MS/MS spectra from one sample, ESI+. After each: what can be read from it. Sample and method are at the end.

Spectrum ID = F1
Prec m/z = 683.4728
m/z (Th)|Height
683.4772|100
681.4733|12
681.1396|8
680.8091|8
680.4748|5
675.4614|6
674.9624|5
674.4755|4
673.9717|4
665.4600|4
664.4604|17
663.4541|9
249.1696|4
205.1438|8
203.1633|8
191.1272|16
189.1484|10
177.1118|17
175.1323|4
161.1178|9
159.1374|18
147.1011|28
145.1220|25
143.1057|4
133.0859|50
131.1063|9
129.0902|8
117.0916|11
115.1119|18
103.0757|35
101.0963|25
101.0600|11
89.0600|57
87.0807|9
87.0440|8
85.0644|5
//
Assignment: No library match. Candidate ion formulas, none certain: C38H67O10+ 0.69. The first would be C38H66O10 as [M+H]+. Assuming C38H67O10+: fragment formulas: 665.4600 C38H65O9+, 249.1696 C12H25O5+, 205.1438 C10H21O4+, 203.1633 C11H23O3+, 191.1272 C9H19O4+, 189.1484 C10H21O3+, 175.1323 C9H19O3+, 161.1178 C8H17O3+, 159.1374 C9H19O2+, 147.1011 C7H15O3+, 145.1220 C8H17O2+, 143.1057 C8H15O2+, 131.1063 C7H15O2+, 129.0902 C7H13O2+, 117.0916 C6H13O2+, 115.1119 C7H15O+, 103.0757 C5H11O2+, 101.0963 C6H13O+, 101.0600 C5H9O2+, 87.0807 C5H11O+, 87.0440 C4H7O2+, 85.0644 C5H9O+. The spectrum may be mixed. Retention time: 120 s. Energy setting: 20.

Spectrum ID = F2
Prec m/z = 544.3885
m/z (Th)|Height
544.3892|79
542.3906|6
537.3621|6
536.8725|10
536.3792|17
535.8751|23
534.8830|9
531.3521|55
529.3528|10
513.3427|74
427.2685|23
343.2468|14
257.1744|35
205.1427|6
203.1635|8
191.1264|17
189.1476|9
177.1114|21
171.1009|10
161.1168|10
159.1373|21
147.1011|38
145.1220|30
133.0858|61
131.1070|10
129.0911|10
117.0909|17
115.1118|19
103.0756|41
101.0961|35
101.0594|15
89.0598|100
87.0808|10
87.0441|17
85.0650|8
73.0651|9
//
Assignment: Reads as multiply charged ion. This ion alone may not settle the call. Retention time: 121 s. Energy setting: 20.

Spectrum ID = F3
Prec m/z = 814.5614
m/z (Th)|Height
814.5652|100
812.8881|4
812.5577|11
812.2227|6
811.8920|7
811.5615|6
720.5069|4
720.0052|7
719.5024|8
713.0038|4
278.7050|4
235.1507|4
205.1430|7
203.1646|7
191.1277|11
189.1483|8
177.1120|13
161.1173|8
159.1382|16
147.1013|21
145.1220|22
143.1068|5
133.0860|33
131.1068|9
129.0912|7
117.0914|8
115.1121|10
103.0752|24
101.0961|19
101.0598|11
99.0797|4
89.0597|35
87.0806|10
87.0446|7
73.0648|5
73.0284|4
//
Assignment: Reads as multiply charged ion. This ion alone may not settle the call. The spectrum may be mixed. Retention time: 121 s. Energy setting: 20.

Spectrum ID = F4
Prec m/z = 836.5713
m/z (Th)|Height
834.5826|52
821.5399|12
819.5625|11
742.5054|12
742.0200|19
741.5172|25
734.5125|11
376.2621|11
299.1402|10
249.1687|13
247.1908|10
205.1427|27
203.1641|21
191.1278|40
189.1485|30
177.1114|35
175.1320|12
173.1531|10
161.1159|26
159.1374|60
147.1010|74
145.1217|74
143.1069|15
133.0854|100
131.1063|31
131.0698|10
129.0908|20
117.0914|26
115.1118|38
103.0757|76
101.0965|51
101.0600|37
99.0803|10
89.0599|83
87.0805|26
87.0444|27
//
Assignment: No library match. No formula scored well. Small ions: 89.0599 C4H9O2+, 87.0444 C4H7O2+. Possible markers: 89.0599 (polyethylene glycol unit). Retention time: 121 s. Energy setting: 20.

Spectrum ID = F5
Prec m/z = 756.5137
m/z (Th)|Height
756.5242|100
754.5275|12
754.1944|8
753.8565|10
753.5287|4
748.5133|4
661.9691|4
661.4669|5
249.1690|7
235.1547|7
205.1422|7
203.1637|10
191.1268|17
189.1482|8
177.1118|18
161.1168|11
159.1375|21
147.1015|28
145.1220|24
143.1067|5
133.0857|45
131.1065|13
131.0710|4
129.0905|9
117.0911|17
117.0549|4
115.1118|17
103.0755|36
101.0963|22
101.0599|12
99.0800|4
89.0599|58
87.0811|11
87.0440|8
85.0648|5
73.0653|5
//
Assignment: Reads as multiply charged ion. This ion alone may not settle the call. The spectrum may be mixed. Retention time: 121 s. Energy setting: 20.

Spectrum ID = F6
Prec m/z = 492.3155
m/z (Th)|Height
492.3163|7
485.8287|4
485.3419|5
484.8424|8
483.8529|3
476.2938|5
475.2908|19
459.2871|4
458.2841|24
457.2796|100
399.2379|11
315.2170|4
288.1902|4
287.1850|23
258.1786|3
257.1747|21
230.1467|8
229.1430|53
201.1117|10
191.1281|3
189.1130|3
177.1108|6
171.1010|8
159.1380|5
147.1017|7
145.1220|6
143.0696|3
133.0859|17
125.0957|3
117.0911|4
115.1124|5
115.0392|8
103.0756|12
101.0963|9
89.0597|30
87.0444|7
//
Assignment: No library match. Candidate ion formulas, none certain: C24H46NO9+ 0.68. The first would be C24H42O9 as [M+NH4]+. Assuming C24H46NO9+: main product ions: 475.2908 C24H43O9+, 457.2796 C24H41O8+, 399.2379 C21H35O7+, 315.2170 C17H31O5+, 287.1850 C15H27O5+, 257.1747 C14H25O4+, 229.1430 C12H21O4+, 201.1117 C10H17O4+, 177.1108 C8H17O4+, 171.1010 C9H15O3+, 159.1380 C9H19O2+, 147.1017 C7H15O3+, 145.1220 C8H17O2+, 133.0859 C6H13O3+, 115.1124 C7H15O+, 115.0392 C5H7O3+, 103.0756 C5H11O2+, 101.0963 C6H13O+, 89.0597 C4H9O2+, 87.0444 C4H7O2+. Losses from the precursor: NH3 to 475.2908, H2O + NH3 to 457.2796. Retention time: 122 s. Energy setting: 20.

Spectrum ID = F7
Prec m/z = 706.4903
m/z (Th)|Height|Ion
706.4924|85|precursor
704.8338|12|
704.5005|100|
703.9994|4|
689.4706|5|C33H69O14+ loss of NH3
671.4033|4|
293.1968|4|C14H29O6+
249.1687|7|C12H25O5+
235.1536|10|C11H23O5+
221.1368|4|C10H21O5+
205.1430|12|C10H21O4+
203.1638|14|C11H23O3+
191.1272|24|C9H19O4+
189.1481|14|C10H21O3+
177.1118|22|C8H17O4+
175.1328|6|C9H19O3+
173.1171|5|C9H17O3+
161.1169|15|C8H17O3+
159.1377|30|C9H19O2+
147.1014|39|C7H15O3+
145.1221|31|C8H17O2+
143.1066|6|C8H15O2+
133.0858|62|C6H13O3+
131.1065|13|C7H15O2+
131.0697|6|C6H11O3+
129.0912|8|C7H13O2+
117.0912|13|C6H13O2+
115.1125|16|C7H15O+
103.0755|39|C5H11O2+
101.0963|25|C6H13O+
101.0601|14|C5H9O2+
99.0806|4|C6H11O+
89.0598|55|C4H9O2+
87.0808|11|C5H11O+
87.0440|11|C4H7O2+
85.0650|4|C5H9O+
//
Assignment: Tentative composition C33H72NO14+. The spectrum may be mixed. Retention time: 122 s. Energy setting: 20.

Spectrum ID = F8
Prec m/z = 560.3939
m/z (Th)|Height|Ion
560.4007|86|precursor
558.4012|60|
551.8739|6|
551.3845|8|
550.8832|14|
550.3927|8|
549.8896|19|
545.3722|7|
543.3747|14|C26H55O11+ loss of NH3
529.3411|10|
527.3621|8|
343.2481|8|
235.1536|7|C11H23O5+
205.1429|9|C10H21O4+
203.1639|7|C11H23O3+
191.1270|20|C9H19O4+
189.1477|13|C10H21O3+
177.1116|20|C8H17O4+
161.1165|16|C8H17O3+
159.1378|22|C9H19O2+
147.1015|41|C7H15O3+
145.1221|32|C8H17O2+
133.0856|61|C6H13O3+
131.1065|12|C7H15O2+
129.0912|14|C7H13O2+
117.0914|15|C6H13O2+
115.1118|17|C7H15O+
115.0759|6|C6H11O2+
103.0757|64|C5H11O2+
101.0962|31|C6H13O+
101.0599|17|C5H9O2+
89.0598|100|C4H9O2+
87.0808|13|C5H11O+
87.0442|17|C4H7O2+
85.0650|6|C5H9O+
73.0651|8|C4H9O+
//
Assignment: Likely formula C26H54O11 ([M+NH4]+, ion C26H58NO11+). Likely class: Organooxygen compounds. A better scan would help confirm this. Retention time: 123 s. Energy setting: 20.

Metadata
Organism: Homo sapiens
Acquired on: Bruker Impact II QqTOF
Preparation in this study: Serum extracted with methanol and methyl tert-butyl ether, polar phase reconstituted in acetonitrile/water; HILIC (SeQuant ZIC-pHILIC) LC-MS/MS on Bruker Impact II QqTOF, data-dependent acquisition, positive mode.
Study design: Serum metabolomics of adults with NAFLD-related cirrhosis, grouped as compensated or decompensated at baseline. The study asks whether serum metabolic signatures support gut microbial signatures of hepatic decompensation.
Clinical group: compensated NAFLD-related cirrhosis
Method: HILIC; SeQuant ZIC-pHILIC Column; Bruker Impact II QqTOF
Material: serum
Sample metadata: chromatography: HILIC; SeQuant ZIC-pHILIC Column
Project: Cirrhosis-related metabolomics study
Repository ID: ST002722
